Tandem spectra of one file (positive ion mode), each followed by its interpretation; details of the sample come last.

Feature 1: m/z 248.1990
strong (>30%): 92.0495 [C6H6N+] 93.0573 [C6H7N+•] 106.0651 [C7H8N+] 117.0570 [C8H7N+•] 118.0646 [C8H8N+] 130.0647 132.0803 216.1740 230.1893
medium (5-30%): 91.0544 [C7H7+] 94.0641 [C6H8N+] 107.0715 115.0540 [C9H7+] 119.0713 120.0803 131.0712 133.0872 134.0955 144.0804 146.0962 148.1113 158.0957 160.1115 162.1267 174.1268 176.1431 181.1352 188.1424 190.1588 202.1584 204.1743 209.1656 217.1779 231.1925
weak (<5%): 214.1582 223.1808
Likely formula C16H25NO ([M+H]+, ion C16H26NO+). (p = 0.73). Retention time: 8.1 min.

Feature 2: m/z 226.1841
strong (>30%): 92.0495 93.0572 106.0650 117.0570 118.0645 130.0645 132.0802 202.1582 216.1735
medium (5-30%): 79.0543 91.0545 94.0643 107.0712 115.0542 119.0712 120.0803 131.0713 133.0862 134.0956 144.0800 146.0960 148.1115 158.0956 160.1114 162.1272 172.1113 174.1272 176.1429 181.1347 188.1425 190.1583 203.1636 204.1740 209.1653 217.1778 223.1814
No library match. Formula: undetermined. Retention time: 8.2 min.

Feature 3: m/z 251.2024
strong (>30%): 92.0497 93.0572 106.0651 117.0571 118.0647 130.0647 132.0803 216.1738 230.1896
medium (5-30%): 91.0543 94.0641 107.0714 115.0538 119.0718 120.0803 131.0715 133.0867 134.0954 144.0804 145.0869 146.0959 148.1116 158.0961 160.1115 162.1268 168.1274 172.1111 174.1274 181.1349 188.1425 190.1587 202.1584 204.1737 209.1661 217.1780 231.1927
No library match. Formula: undetermined. Low-mass fragments fit 91.0543 C7H7+. Retention time: 8.2 min.

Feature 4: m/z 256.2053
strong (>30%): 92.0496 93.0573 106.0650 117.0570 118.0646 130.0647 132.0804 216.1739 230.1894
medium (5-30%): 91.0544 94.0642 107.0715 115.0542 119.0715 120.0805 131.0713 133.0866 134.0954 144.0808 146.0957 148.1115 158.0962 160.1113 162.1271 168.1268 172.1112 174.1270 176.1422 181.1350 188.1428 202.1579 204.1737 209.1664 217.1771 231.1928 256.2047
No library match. Ranked ion formulas (unconfirmed): C18H26N+ (86% of fragment height). If C18H26N+: assigned ions: 118.0646 C8H8N+, 115.0542 C9H7+, 106.0650 C7H8N+, 94.0642 C6H8N+, 92.0496 C6H6N+, 91.0544 C7H7+. Retention time: 8.2 min.

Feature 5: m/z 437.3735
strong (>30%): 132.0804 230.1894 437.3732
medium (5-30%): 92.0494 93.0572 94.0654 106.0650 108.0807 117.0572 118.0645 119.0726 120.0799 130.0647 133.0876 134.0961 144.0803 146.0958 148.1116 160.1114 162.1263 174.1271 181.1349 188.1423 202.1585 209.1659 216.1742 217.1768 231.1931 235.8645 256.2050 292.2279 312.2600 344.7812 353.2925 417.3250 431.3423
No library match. Ranked ion formulas (unconfirmed): C26H49N2O3+ (95% of fragment height). Top candidate: [M+H]+ of C26H48N2O3. If C26H49N2O3+: assigned ions: 292.2279 C18H30NO2+, 118.0645 C8H8N+, 108.0807 C7H10N+, 106.0650 C7H8N+, 94.0654 C6H8N+, 92.0494 C6H6N+. Retention time: 8.2 min.

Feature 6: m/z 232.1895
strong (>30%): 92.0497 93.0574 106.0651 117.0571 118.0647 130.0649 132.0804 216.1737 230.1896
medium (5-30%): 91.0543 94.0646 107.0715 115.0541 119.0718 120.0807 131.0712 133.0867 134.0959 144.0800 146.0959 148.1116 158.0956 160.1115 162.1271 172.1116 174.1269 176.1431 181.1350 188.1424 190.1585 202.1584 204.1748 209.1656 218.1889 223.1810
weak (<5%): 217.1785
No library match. Formula: undetermined. Retention time: 8.3 min.

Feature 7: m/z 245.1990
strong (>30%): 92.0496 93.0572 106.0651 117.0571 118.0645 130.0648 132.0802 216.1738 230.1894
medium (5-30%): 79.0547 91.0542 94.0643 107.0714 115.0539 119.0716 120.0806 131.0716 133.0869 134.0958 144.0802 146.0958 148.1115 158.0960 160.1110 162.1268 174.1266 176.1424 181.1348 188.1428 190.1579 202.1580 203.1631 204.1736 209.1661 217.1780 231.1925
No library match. Formula: undetermined. Low-mass fragments fit 118.0645 C8H8N+, 115.0539 C9H7+, 94.0643 C6H8N+, 79.0547 C6H7+. Retention time: 8.3 min.

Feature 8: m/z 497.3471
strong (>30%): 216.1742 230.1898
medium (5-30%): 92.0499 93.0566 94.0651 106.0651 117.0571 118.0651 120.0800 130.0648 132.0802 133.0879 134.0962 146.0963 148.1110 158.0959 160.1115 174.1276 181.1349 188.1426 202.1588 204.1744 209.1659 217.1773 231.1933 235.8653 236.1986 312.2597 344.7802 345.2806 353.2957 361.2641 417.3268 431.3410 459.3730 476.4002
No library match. Formula: undetermined. Low-mass fragments fit 118.0651 C8H8N+, 106.0651 C7H8N+, 94.0651 C6H8N+, 92.0499 C6H6N+. Retention time: 8.3 min.

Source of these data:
Species: Lamellodysidea (sponge)
Run details: method: C18 reversed phase, positive ESI, Bruker ImpactII Qq-TOF; setting: Solomon Islands; extract: dichloromethane-methanol (1:1); material: frozen sponge tissue
Title: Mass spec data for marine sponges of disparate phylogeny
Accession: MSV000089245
